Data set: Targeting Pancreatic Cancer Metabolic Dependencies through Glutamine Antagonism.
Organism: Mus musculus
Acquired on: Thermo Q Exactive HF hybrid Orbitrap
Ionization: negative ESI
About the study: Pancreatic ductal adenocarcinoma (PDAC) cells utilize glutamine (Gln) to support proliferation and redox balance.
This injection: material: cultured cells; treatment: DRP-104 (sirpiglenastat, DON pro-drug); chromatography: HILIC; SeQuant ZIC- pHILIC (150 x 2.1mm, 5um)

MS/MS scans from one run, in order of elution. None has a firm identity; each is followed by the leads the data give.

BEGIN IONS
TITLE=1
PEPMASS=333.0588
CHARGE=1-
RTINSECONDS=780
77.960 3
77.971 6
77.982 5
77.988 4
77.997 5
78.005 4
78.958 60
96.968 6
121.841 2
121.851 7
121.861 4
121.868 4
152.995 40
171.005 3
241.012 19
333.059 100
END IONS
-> The ion is C9H18O11P-. A better scan would help confirm this.

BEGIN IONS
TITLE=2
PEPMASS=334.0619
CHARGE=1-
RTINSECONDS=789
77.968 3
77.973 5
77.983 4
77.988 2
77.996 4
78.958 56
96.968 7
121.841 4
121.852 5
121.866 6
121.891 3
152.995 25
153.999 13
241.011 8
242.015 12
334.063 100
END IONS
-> Likely magnesium adduct ion: MgC17H14N2O2S-.

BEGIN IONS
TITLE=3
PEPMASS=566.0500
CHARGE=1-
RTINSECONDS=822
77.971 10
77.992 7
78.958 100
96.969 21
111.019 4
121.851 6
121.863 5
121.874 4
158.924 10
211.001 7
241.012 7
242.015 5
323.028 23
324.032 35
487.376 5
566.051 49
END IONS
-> The ion is C15H23N2O17P2-. The selected precursor is its M+1 isotope peak.

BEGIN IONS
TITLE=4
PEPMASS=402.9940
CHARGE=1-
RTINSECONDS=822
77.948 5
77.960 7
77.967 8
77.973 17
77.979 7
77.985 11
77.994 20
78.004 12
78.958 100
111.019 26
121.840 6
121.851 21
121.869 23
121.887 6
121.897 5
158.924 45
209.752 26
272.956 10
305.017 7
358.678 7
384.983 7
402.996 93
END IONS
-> The ion is C9H13N2O12P2-.

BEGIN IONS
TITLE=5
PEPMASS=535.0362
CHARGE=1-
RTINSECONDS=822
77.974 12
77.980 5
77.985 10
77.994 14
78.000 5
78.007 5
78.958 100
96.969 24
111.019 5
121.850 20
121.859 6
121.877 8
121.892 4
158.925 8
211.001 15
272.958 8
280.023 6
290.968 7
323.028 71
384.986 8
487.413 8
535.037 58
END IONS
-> The ion is C14H21N2O16P2-. A better scan would help confirm this.

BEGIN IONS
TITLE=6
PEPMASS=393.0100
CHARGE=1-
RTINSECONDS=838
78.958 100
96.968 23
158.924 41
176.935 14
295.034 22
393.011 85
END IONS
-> Reads as inorganic or metal-containing ion.

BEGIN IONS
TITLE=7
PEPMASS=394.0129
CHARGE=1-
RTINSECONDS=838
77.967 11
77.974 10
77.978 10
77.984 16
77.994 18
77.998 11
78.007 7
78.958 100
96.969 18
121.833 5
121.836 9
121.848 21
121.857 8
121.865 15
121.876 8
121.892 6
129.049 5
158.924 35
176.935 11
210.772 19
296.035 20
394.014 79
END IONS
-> Reads as inorganic or metal-containing ion.

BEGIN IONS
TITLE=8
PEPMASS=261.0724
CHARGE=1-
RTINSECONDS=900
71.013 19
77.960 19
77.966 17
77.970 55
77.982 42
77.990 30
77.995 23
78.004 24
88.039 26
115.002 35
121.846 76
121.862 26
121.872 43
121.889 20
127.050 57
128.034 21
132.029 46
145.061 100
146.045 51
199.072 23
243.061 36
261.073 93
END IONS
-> Ion formula probably C9H13N2O7-. A better scan would help confirm this.

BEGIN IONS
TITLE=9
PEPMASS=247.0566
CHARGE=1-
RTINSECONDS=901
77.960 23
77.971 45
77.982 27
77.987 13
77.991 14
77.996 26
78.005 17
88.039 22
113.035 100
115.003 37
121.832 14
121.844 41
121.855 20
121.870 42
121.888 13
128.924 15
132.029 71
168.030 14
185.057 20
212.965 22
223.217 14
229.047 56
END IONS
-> The ion is C8H11N2O7-.

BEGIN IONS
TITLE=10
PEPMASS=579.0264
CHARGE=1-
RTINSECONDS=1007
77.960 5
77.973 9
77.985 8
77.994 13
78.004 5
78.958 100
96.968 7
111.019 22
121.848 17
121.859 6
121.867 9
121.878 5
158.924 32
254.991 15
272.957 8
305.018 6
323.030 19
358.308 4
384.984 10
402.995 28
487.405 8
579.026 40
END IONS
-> The ion is C15H21N2O18P2-. A better scan would help confirm this.

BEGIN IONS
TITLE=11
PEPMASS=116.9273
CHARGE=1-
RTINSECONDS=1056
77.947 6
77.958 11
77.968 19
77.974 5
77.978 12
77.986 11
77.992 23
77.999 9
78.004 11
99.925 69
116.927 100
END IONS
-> Reads as inorganic or metal-containing ion.

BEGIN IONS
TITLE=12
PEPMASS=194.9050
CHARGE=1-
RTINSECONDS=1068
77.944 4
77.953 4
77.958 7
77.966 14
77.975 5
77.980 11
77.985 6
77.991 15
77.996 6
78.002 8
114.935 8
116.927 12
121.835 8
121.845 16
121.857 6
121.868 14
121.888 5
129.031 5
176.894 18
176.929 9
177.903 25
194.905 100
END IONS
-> Reads as inorganic or metal-containing ion. A better scan would help confirm this.

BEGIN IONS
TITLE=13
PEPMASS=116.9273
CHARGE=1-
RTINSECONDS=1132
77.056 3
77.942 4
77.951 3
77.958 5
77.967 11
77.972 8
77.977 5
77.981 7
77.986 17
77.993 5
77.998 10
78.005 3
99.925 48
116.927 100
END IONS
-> Reads as inorganic or metal-containing ion.

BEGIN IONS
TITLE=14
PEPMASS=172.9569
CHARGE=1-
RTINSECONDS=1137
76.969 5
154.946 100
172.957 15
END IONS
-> Reads as inorganic or metal-containing ion. A better scan would help confirm this.

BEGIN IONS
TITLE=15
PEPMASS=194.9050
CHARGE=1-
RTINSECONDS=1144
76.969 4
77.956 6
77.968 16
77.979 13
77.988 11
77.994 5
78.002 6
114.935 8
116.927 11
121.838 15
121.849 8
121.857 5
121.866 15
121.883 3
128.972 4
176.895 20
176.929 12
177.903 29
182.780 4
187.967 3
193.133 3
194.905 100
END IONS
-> Reads as inorganic or metal-containing ion.

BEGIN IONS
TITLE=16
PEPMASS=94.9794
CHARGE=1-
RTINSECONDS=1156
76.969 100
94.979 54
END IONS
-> Reads as inorganic or metal-containing ion.

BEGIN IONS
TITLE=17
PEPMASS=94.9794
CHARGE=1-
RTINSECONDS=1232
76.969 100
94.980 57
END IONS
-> Reads as inorganic or metal-containing ion.

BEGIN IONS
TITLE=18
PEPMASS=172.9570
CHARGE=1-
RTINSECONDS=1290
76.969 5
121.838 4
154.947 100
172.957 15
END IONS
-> Reads as inorganic or metal-containing ion. A better scan would help confirm this.

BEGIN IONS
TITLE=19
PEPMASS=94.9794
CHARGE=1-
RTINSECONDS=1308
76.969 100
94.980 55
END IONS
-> Reads as inorganic or metal-containing ion. A better scan would help confirm this.

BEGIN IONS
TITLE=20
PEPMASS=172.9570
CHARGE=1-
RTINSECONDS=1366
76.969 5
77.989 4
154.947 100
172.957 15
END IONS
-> Reads as inorganic or metal-containing ion. A better scan would help confirm this.

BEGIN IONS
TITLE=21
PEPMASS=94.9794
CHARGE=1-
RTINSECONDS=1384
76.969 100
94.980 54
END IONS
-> Reads as inorganic or metal-containing ion.

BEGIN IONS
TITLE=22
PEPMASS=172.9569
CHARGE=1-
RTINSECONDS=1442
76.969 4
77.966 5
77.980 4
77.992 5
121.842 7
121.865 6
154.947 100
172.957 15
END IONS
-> Reads as inorganic or metal-containing ion. A better scan would help confirm this.
